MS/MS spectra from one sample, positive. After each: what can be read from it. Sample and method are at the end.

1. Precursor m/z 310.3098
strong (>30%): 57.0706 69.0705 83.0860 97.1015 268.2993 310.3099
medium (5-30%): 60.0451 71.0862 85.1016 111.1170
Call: Composition C20H40NO+; not identified further. Estimated probability 1.00. tR 8.3 min.
Annotated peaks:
- 310.3099 C20H40NO+ precursor
- 111.1170 C8H15+
- 97.1015 C7H13+
- 85.1016 C6H13+
- 83.0860 C6H11+
- 71.0862 C5H11+
- 69.0705 C5H9+
- 60.0451 C2H6NO+
- 57.0706 C4H9+
Candidates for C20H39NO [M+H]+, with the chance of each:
- N-[(Z)-octadec-9-enyl]acetamide, CCCCCCCCC=CCCCCCCCCNC(C)=O 30%
- not listed 70%

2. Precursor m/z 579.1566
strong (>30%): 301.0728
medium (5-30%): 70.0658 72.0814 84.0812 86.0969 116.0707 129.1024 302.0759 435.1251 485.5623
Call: Best ion formula, uncertain: C24H28N8NaO4S2+. Estimated probability 0.64. tR 2.4 min.
Annotated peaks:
- 129.1024 C6H13N2O+
- 116.0707 C5H10NO2+
- 86.0969 C5H12N+
- 84.0812 C5H10N+
- 72.0814 C4H10N+
- 70.0658 C4H8N+

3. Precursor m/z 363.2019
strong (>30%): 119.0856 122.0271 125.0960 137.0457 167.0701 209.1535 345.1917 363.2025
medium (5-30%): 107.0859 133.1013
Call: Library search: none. No confident formula. Neutral losses: H2O to 345.1917. Low-mass fragments fit 137.0457 C5H5N4O+, 133.1013 C10H13+, 125.0960 C8H13O+, 119.0856 C9H11+, 107.0859 C8H11+. tR 2.7 min.

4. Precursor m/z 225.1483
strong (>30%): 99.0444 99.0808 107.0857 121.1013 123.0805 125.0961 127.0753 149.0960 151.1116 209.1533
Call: Ion C13H21O3+, likely [M+H]+ of C13H20O3; structure open. Estimated probability 0.83. tR 2.8 min.
Annotated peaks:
- 151.1116 C10H15O+ (C3H6O2 lost)
- 149.0960 C10H13O+ (C3H8O2 lost)
- 127.0753 C7H11O2+ (C6H10O lost)
- 125.0961 C8H13O+
- 123.0805 C8H11O+
- 121.1013 C9H13+
- 107.0857 C8H11+
- 99.0808 C6H11O+
- 99.0444 C5H7O2+

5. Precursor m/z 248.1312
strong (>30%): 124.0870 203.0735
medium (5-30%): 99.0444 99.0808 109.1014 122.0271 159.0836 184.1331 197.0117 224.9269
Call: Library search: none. No confident formula. Neutral losses: C2H7N to 203.0735. Low-mass fragments fit 109.1014 C8H13+, 99.0808 C6H11O+, 99.0444 C5H7O2+. tR 2.9 min.

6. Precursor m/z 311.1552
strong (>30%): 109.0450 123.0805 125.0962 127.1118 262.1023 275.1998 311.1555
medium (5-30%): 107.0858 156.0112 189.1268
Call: [M+H]+ of C19H19FN2O; best candidate, uncertain: N-desmethyl-citalopram, CNCCCC1(c2ccc(F)cc2)OCc2cc(C#N)ccc21. Class: Benzene and substituted derivatives. Estimated probability 0.58. tR 3.5 min.
Annotated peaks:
- 311.1555 C19H20FN2O+ precursor
- 262.1023 C18H13FN+ (CH7NO lost)
- 127.1118 C8H15O+
- 125.0962 C8H13O+
- 123.0805 C8H11O+
- 109.0450 C7H6F+
- 107.0858 C8H11+
Candidates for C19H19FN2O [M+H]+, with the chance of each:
- N-desmethyl-citalopram, CNCCCC1(c2ccc(F)cc2)OCc2cc(C#N)ccc21 58%
- [C-]#[N+]c1ccc2c(c1)COC2(CCCNC)c1ccc(F)cc1 27%
- not listed 15%

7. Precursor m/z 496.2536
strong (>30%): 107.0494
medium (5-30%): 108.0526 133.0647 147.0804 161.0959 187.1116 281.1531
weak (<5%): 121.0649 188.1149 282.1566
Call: Tentatively OCC1OC(OC(CCc2ccc(O)cc2)CC(O)CCc2ccc(O)cc2)C(O)C(O)C1O or a related isomer (C25H34O9, [M+NH4]+). Estimated probability 0.51. tR 3.1 min.
Annotated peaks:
- 187.1116 C13H15O+
- 161.0959 C11H13O+
- 147.0804 C10H11O+
- 133.0647 C9H9O+
- 121.0649 C8H9O+
- 107.0494 C7H7O+
Candidates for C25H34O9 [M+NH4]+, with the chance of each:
- OCC1OC(OC(CCc2ccc(O)cc2)CC(O)CCc2ccc(O)cc2)C(O)C(O)C1O 51%
- OCC1OC(OC(CCc2ccc(O)cc2)C(O)CCCc2ccc(O)cc2)C(O)C(O)C1O 6%
- not listed 43%

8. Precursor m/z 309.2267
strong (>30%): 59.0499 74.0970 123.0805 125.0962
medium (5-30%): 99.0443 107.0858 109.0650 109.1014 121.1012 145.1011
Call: Ion C15H33O6+, likely [M+H]+ of C15H32O6; structure open. Estimated probability 0.75. tR 3.1 min.
Annotated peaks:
- 145.1011 C11H13+
- 125.0962 C8H13O+
- 123.0805 C8H11O+
- 121.1012 C9H13+
- 109.1014 C8H13+
- 109.0650 C7H9O+
- 107.0858 C8H11+
- 99.0443 C5H7O2+
- 59.0499 C3H7O+

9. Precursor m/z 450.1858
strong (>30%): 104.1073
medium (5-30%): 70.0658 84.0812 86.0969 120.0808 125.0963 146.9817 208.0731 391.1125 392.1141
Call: Likely the lipid LPC 9:1;O2 (C17H34NO9P, [M+Na]+). Estimated probability 0.88. tR 2.6 min.
Annotated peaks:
- 146.9817 C2H5NaO4P+
- 125.0963 C8H13O+
- 120.0808 C8H10N+
- 104.1073 C5H14NO+
- 86.0969 C5H12N+
- 84.0812 C5H10N+
- 70.0658 C4H8N+

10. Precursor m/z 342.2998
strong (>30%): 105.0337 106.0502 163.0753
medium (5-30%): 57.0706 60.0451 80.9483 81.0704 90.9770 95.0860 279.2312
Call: Ion C20H40NO3+, likely [M+H]+ of C20H39NO3; structure open. Estimated probability 0.71. tR 5.9 min.
Annotated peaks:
- 106.0502 C3H8NO3+
- 105.0337 C7H5O+
- 95.0860 C7H11+
- 81.0704 C6H9+
- 60.0451 C2H6NO+
- 57.0706 C4H9+

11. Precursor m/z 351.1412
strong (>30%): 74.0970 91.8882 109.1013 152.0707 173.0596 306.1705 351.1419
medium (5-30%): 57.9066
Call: Best ion formula, uncertain: C16H24NaO7+. This ion alone may not settle the call. tR 2.5 min.

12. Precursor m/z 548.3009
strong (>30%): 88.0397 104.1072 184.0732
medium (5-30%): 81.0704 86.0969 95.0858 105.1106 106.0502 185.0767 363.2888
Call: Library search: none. Formula candidates: C28H47NNaO6S+, score 0.15. Low-mass fragments fit 106.0502 C3H8NO3+, 104.1072 C5H14NO+, 95.0858 C7H11+, 88.0397 C3H6NO2+, 86.0969 C5H12N+, 81.0704 C6H9+. tR 5.3 min.

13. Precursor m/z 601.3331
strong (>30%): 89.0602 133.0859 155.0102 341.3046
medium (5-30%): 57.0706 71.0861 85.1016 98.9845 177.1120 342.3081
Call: Composition C27H54O12P+; not identified further. Class: Glycerophospholipids. Estimated probability 0.97. tR 5.9 min.
Annotated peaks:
- 177.1120 C8H17O4+
- 155.0102 C3H8O5P+
- 133.0859 C6H13O3+
- 98.9845 H4O4P+
- 89.0602 C4H9O2+
- 85.1016 C6H13+
- 71.0861 C5H11+
- 57.0706 C4H9+

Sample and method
Organism or sample type: Homo sapiens
Mass spectrometer: Q Exactive
Study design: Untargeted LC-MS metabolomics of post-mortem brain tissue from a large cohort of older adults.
Material: brain tissue
Dataset: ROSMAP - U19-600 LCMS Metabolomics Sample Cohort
Tags: brain
